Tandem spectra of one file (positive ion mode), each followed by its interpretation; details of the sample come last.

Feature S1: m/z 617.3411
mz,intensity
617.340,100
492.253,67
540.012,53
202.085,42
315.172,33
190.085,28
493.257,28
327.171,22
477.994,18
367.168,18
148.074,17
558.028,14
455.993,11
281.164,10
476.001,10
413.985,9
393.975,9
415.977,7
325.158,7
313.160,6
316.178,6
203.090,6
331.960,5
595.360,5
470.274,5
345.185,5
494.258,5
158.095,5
Small ions: 158.095 C11H12N+. Retention 4.1 min.

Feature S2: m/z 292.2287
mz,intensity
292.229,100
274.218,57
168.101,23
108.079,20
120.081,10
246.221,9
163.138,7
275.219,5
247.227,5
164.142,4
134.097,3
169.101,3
Losses from the precursor: CH2O2 to 246.221. Small ions: 120.081 C8H10N+. Retention 4.2 min.

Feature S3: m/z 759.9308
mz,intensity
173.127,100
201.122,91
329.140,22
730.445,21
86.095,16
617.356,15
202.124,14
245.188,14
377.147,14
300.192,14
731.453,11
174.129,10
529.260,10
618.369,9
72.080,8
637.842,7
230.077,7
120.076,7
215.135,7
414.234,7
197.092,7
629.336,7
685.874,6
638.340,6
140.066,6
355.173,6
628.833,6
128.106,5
Small ions: 128.106 C7H14NO+, 86.095 C5H12N+, 72.080 C4H10N+. Retention 4.3 min.

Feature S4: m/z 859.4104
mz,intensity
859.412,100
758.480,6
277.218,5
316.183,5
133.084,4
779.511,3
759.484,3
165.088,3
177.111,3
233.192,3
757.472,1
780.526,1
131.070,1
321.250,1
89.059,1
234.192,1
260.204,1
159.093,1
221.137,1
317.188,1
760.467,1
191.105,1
Small ions: 131.070 C6H11O3+, 89.059 C4H9O2+. Retention 6.3 min.

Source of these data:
Species: Homo sapiens
Mass spectrometer: maXis
Preparation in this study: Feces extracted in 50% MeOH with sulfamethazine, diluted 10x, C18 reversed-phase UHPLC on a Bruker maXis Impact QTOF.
Method: C18 RP-UHPLC, Bruker maXis Impact
Material: feces
Extract: 50% methanol
Clinical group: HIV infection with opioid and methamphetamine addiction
Treatment: no buffer
Title: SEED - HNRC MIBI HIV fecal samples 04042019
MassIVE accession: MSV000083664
